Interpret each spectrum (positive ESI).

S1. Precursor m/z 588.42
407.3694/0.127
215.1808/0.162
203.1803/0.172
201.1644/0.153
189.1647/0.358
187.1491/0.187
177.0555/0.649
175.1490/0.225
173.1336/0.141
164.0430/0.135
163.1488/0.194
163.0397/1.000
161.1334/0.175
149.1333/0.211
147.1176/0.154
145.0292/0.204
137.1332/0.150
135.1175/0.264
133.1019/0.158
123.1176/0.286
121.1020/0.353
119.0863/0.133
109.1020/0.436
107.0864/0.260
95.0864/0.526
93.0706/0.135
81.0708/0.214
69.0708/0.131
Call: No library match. Formula: undetermined. Low-mass fragments fit 163.1488 C12H19+, 161.1334 C12H17+, 137.1332 C10H17+, 119.0863 C9H11+, 93.0706 C7H9+. Retention 8.1 min.

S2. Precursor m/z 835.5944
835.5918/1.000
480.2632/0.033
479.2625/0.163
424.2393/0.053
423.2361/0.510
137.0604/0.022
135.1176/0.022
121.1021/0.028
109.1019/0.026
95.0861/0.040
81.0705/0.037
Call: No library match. Formula: undetermined. Low-mass fragments fit 109.1019 C8H13+, 95.0861 C7H11+, 81.0705 C6H9+. Retention 8.1 min.

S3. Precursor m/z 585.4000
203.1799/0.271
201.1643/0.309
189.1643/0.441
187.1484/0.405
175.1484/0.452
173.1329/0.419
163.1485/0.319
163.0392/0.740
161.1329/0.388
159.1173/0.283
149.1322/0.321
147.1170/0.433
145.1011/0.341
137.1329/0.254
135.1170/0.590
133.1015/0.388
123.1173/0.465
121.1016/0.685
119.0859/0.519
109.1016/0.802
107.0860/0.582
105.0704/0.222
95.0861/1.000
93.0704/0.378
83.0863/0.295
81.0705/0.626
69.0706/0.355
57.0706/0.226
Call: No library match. Formula: undetermined. Low-mass fragments fit 173.1329 C13H17+, 163.1485 C12H19+, 161.1329 C12H17+, 159.1173 C12H15+, 145.1011 C11H13+, 137.1329 C10H17+, 119.0859 C9H11+, 109.1016 C8H13+, 107.0860 C8H11+, 105.0704 C8H9+, 95.0861 C7H11+, 93.0704 C7H9+, 83.0863 C6H11+, 81.0705 C6H9+, 69.0706 C5H9+. Retention 8.1 min.

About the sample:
Organism or sample type: Euphorbiaceae
MS platform: Q-Exactive Plus
Preparation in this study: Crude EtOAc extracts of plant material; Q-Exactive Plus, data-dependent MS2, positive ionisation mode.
Setting: New Caledonia
Method: Q-Exactive Plus, ddMS2, positive mode
Material: plant crude extract
Extract: ethyl acetate
Dataset: New Caledonian Euphorbiaceae part1
Tags: euphorbiaceae, new-caledonia
MassIVE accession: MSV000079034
